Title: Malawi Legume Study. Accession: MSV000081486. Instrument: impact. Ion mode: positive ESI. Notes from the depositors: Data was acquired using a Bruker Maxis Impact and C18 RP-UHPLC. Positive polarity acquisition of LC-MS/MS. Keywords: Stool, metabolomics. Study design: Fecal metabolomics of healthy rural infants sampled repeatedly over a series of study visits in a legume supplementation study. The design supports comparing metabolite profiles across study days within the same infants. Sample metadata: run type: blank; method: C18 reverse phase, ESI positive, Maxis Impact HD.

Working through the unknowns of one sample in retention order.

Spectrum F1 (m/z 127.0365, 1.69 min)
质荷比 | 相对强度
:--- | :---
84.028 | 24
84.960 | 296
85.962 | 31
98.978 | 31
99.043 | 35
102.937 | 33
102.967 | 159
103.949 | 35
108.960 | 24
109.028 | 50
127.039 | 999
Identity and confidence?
Reads as inorganic or metal-containing ion. This scan alone may not settle the call.

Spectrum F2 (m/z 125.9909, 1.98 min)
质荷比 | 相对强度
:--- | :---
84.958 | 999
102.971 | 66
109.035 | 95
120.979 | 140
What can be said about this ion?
Reads as inorganic or metal-containing ion.

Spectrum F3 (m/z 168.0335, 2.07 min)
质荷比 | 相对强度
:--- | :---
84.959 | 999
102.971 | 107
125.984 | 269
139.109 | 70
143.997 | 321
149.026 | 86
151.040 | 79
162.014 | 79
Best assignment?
Reads as inorganic or metal-containing ion.

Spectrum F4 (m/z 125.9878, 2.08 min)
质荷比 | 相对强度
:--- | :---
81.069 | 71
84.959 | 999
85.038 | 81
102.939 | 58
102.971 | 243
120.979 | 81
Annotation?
Probably not a sample metabolite as such: calcium adduct ion, CaC3H4NO2+.

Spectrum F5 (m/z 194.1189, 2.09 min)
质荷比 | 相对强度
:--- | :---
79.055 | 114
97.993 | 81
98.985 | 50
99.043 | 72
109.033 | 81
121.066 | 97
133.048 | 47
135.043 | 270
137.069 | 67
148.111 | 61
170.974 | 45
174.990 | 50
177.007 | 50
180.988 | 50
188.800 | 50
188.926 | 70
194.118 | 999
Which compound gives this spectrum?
Tentative composition C11H16NO2+.

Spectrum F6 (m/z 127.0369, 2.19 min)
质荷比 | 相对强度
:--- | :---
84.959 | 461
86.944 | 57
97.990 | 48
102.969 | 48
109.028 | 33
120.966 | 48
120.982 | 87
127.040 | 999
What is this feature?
Reads as inorganic or metal-containing ion.

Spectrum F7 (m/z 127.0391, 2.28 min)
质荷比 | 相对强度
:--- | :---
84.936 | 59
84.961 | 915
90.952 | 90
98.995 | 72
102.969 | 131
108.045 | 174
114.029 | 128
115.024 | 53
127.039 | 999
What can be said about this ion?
Tentative composition C6H7O3+. This scan alone may not settle the call. Some main peaks are unassigned, so the spectrum may be mixed.

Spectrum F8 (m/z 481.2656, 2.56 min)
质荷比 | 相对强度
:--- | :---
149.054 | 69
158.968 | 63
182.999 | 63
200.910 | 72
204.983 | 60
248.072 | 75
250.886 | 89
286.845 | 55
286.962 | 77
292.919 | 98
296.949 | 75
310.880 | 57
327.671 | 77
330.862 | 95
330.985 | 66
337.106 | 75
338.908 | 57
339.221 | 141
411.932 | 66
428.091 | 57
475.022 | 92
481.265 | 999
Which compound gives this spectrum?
Tentative composition C20H42NaO11+. Another ion of the same compound would help confirm this.

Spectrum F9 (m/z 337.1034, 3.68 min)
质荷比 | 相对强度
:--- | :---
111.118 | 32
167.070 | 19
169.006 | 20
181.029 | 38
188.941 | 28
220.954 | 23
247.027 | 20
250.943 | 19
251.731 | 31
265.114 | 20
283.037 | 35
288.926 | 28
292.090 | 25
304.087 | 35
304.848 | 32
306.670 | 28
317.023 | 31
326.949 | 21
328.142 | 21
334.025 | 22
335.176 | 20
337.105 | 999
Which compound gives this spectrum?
Tentative composition C18H18NaO5+. Another ion of the same compound would help confirm this.

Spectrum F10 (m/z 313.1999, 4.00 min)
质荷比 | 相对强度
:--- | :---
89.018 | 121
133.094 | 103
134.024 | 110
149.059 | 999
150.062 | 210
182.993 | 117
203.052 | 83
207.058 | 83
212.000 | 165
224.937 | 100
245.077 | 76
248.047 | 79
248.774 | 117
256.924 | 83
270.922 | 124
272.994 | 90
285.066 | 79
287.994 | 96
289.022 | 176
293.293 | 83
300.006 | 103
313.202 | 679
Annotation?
Tentative composition C17H29O5+. This scan alone may not settle the call.

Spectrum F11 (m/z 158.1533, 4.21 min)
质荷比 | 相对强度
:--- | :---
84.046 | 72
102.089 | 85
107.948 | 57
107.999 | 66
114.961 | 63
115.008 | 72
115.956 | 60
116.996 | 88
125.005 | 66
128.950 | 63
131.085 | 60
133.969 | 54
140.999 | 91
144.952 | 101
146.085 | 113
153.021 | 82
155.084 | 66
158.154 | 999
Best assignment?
The ion is C9H20NO+. This scan alone may not settle the call.

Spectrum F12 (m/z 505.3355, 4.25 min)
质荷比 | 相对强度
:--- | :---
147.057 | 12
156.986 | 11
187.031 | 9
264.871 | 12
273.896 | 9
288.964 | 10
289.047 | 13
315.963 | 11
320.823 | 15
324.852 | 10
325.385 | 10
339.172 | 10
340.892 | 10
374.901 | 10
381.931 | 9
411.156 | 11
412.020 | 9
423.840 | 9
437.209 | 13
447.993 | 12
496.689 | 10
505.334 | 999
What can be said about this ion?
The ion is C24H50NaO9+. Another ion of the same compound would help confirm this.

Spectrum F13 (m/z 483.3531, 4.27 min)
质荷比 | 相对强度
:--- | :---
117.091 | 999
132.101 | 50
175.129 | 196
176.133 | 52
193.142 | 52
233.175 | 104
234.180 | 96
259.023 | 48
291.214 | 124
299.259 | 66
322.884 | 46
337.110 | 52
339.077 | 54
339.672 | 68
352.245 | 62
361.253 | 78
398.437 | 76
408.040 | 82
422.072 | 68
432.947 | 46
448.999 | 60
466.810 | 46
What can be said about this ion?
[M+H]+ of C24H50O9, probably PPG (8), CC(O)COC(C)COC(C)COC(C)COC(C)COC(C)COC(C)COC(C)CO. Likely class: Organooxygen compounds.
Peaks: 117.091: C6H13O2+ | 193.142: C9H21O4+ | 233.175: C12H25O4+
Ranked candidates for C24H50O9 [M+H]+: PPG (8), CC(O)COC(C)COC(C)COC(C)COC(C)COC(C)COC(C)COC(C)CO 0.85 | CC(O)COC(C)COC(C)COC(C)COCC(C)OCC(C)OCC(C)OCC(C)O 0.05 | not listed 0.10

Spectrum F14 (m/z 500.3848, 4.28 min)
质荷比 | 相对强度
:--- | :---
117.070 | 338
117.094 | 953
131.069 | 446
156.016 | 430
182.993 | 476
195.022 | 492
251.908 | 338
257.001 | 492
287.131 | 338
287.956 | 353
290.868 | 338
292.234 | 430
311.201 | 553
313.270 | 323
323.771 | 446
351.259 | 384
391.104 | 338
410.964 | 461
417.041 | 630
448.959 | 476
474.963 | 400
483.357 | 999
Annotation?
Precursor loses NH3 to 483.357. By mass alone: 117.070 C9H9+.

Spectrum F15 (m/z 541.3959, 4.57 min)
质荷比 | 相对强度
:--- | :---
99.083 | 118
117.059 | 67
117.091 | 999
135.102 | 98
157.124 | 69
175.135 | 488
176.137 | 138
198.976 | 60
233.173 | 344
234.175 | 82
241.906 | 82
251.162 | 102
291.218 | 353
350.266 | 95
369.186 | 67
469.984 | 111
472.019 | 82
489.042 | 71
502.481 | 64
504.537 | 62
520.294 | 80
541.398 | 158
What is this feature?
[M+H]+ of C27H56O10, probably PPG (9), CC(O)COC(C)COC(C)COC(C)COC(C)COC(C)COC(C)COC(C)COC(C)CO. Likely class: Organooxygen compounds.
Peaks: 117.091: C6H13O2+ | 135.102: C6H15O3+ | 233.173: C12H25O4+ | 291.218: C15H31O5+ | 541.398: C27H57O10+ (precursor)
Ranked candidates for C27H56O10 [M+H]+: PPG (9), CC(O)COC(C)COC(C)COC(C)COC(C)COC(C)COC(C)COC(C)COC(C)CO 0.85 | not listed 0.15

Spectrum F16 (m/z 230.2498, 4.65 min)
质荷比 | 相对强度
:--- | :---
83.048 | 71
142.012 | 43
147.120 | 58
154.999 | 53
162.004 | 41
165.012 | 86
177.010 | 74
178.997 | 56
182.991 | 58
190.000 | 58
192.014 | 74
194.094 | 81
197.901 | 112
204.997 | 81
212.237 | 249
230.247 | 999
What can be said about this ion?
Tentative composition C14H32NO+. This scan alone may not settle the call.

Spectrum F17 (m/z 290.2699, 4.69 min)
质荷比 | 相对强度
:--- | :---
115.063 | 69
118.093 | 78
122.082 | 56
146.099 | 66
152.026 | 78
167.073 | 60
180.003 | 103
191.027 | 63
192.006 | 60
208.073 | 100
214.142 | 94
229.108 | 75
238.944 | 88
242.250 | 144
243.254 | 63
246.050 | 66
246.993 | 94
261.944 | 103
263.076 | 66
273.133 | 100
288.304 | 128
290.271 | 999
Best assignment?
Tentative composition C16H36NO3+. This scan alone may not settle the call.

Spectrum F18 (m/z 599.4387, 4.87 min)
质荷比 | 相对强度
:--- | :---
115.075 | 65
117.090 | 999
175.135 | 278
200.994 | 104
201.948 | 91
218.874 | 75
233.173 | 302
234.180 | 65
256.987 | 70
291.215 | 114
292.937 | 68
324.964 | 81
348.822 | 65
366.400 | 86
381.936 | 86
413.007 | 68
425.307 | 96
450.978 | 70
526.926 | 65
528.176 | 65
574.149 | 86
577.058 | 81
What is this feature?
Tentatively PPG (10), CC(O)COC(C)COC(C)COC(C)COC(C)COC(C)COC(C)COC(C)COC(C)COC(C)CO (C30H62O11, [M+H]+). Likely class: Organooxygen compounds.
Peaks: 115.075: C6H11O2+ | 117.090: C6H13O2+ | 291.215: C15H31O5+
Ranked candidates for C30H62O11 [M+H]+: PPG (10), CC(O)COC(C)COC(C)COC(C)COC(C)COC(C)COC(C)COC(C)COC(C)COC(C)CO 0.54 | CC(O)COC(C)COC(C)COC(C)COC(C)COCC(C)OCC(C)OCC(C)OCC(C)OCC(C)O 0.20 | not listed 0.26

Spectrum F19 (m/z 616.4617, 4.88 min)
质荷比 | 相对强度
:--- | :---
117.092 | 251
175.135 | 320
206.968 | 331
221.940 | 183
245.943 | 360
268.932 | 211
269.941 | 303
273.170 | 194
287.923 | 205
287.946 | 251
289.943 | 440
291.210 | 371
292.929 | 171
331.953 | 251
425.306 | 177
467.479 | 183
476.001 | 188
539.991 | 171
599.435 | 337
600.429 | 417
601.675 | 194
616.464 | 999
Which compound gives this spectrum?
The ion is C30H66NO11+. This scan alone may not settle the call. Some main peaks are unassigned, so the spectrum may be mixed.

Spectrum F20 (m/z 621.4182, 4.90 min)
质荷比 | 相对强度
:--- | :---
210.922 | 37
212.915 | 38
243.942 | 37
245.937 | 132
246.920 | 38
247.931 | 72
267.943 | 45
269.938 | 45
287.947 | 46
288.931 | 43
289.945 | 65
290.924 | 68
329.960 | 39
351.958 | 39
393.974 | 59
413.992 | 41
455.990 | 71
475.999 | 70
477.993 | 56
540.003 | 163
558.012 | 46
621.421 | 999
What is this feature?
The ion is C30H62NaO11+. Another ion of the same compound would help confirm this.

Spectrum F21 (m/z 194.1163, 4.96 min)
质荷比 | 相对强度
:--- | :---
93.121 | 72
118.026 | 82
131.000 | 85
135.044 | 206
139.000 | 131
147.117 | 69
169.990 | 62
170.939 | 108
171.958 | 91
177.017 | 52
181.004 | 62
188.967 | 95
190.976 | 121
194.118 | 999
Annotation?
Tentative composition C11H16NO2+. This scan alone may not settle the call.

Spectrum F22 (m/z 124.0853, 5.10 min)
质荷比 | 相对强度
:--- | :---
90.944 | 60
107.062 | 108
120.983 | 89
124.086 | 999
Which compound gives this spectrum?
Tentative composition C4H11N3Na+. This scan alone may not settle the call.
